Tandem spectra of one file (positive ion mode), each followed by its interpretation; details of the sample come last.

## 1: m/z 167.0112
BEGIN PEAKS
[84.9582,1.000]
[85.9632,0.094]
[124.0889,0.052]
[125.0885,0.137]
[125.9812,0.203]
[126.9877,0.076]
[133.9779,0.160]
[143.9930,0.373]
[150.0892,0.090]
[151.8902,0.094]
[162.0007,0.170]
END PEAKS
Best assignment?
Reads as inorganic or metal-containing ion. (p = 0.80). Eluted at 528 s.

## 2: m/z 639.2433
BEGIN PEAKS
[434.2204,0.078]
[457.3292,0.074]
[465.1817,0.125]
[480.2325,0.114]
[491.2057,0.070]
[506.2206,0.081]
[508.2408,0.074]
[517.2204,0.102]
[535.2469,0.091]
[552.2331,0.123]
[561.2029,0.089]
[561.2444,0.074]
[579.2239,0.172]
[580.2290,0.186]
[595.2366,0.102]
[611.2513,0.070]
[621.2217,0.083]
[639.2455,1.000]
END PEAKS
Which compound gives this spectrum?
Composition C35H35N4O8+; not identified further. This scan alone may not settle the call. Eluted at 511 s.

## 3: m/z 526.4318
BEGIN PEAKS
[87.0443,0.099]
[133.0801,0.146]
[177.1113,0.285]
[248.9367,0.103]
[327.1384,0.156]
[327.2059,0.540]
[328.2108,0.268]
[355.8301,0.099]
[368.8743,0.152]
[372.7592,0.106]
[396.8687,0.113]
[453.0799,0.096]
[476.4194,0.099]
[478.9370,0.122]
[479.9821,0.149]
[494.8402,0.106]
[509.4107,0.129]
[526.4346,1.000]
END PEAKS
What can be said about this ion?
Low-mass fragments fit 87.0443 C4H7O2+. No confident formula. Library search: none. Eluted at 531 s.

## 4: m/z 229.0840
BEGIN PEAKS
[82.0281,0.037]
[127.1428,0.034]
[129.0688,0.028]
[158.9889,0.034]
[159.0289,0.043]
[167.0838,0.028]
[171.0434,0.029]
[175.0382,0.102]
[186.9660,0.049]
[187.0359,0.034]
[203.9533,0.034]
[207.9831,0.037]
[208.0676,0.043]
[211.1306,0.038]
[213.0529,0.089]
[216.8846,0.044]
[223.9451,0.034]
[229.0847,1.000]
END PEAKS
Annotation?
Composition C14H13O3+; not identified further. This scan alone may not settle the call. Eluted at 489 s.

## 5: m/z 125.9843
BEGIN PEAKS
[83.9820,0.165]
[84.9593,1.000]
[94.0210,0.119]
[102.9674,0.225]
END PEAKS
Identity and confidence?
Reads as inorganic or metal-containing ion. (p = 0.80). Eluted at 481 s.

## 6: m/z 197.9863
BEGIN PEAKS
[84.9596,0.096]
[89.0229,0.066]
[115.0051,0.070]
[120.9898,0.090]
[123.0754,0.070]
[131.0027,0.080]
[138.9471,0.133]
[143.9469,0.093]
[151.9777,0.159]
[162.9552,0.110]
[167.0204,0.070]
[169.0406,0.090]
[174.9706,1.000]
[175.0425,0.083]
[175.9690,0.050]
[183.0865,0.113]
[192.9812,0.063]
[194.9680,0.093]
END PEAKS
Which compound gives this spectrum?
Reads as inorganic or metal-containing ion. This scan alone may not settle the call. (p = 0.73). Eluted at 522 s.

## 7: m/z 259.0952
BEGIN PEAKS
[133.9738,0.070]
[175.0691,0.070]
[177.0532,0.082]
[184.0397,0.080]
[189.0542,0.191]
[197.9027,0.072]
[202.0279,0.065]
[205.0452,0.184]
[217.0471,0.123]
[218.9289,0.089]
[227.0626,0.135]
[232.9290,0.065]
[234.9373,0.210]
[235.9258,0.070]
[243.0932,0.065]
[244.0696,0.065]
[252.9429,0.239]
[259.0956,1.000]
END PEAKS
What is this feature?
Composition C15H15O4+; not identified further. This scan alone may not settle the call. Eluted at 502 s.

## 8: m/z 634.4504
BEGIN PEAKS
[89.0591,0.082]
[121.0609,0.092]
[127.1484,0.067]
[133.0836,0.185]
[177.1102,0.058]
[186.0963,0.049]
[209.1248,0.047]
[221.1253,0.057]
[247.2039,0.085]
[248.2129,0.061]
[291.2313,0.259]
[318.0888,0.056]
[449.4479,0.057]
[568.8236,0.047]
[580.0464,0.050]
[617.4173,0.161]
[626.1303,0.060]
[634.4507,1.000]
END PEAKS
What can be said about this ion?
Tentative composition C33H64NO10+. (p = 0.89). Eluted at 485 s.
Fragment ions: 634.4507 = C33H64NO10+ (precursor) | 617.4173 = C33H61O10+ loss of NH3 | 291.2313 = C19H31O2+ | 247.2039 = C17H27O+ | 177.1102 = C8H17O4+ | 133.0836 = C6H13O3+ | 127.1484 = C9H19+ | 89.0591 = C4H9O2+

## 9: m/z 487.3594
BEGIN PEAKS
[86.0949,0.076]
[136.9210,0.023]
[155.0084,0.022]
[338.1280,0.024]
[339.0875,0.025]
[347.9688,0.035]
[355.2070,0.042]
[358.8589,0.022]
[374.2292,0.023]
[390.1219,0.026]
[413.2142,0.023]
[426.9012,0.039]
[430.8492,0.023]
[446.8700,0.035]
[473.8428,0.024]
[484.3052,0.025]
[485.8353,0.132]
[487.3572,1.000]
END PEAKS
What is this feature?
Low-mass fragments fit 86.0949 C5H12N+. Commonly read as 86.0949 (leucine or isoleucine immonium), though other structures fit. No confident formula. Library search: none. Eluted at 532 s.

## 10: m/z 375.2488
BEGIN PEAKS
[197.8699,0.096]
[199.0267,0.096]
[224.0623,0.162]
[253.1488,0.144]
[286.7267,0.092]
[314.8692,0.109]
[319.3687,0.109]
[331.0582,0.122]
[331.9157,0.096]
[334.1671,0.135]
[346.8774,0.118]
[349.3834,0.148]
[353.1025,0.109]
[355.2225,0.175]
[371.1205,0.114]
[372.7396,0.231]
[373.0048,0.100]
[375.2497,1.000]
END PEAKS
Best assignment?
Tentative composition C21H36NaO4+. Another ion of the same compound would help confirm this. Much of the strong signal is not assigned to this ion. Eluted at 497 s.

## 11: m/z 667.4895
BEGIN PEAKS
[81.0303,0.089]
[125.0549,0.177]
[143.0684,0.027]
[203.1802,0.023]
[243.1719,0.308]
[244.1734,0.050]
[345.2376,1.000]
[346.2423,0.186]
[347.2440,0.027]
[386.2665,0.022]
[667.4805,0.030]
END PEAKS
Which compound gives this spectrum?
Tentative composition C40H68NaO6+. (p = 0.57). Eluted at 482 s.
Fragment ions: 667.4805 = C40H68NaO6+ (precursor) | 125.0549 = C5H10NaO2+ | 81.0303 = C3H6NaO+

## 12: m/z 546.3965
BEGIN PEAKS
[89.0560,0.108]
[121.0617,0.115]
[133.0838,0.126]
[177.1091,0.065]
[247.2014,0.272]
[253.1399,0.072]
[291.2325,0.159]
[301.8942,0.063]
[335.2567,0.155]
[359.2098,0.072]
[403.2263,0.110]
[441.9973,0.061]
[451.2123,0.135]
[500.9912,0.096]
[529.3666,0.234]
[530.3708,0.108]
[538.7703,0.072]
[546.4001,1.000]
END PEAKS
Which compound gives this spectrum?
Tentative composition C29H56NO8+. Eluted at 489 s.

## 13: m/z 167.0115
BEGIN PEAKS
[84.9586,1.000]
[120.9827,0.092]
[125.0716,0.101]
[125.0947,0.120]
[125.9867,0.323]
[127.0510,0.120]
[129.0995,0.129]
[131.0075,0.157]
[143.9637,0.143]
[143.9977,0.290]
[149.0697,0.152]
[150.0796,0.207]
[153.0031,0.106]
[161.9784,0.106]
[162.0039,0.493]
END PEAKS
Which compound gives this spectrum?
Reads as calcium adduct ion (CaC5H7N2O2+). (p = 0.86). Eluted at 492 s.

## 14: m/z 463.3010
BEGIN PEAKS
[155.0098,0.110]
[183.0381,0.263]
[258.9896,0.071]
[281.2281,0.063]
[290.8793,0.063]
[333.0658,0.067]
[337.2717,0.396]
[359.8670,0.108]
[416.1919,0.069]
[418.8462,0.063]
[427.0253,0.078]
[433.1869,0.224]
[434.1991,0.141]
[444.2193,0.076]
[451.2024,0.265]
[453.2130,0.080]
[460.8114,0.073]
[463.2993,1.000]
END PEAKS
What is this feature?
No confident formula. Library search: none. Eluted at 492 s.

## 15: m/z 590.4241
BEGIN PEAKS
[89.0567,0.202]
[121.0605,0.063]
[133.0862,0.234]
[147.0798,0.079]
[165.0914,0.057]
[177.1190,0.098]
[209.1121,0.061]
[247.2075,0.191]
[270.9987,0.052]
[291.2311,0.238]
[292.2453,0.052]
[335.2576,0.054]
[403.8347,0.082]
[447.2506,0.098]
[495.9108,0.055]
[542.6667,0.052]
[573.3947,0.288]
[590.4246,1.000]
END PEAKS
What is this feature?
Likely CCCCCCCCCc1ccc(OCCOCCOCCOCCOCCOCCOCCOCCO)cc1 (C31H56O9, [M+NH4]+). Eluted at 485 s.

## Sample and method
Sample origin: Citrus sinensis
Mass spectrometer: maXis 4G
Preparation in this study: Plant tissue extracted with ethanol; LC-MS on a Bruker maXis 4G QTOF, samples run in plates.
Strain: Parson Brown
Genotype: rootstock: Sour Orange
Health: Unclassified
Hlb disease rating: 2
Material: Roots
Study: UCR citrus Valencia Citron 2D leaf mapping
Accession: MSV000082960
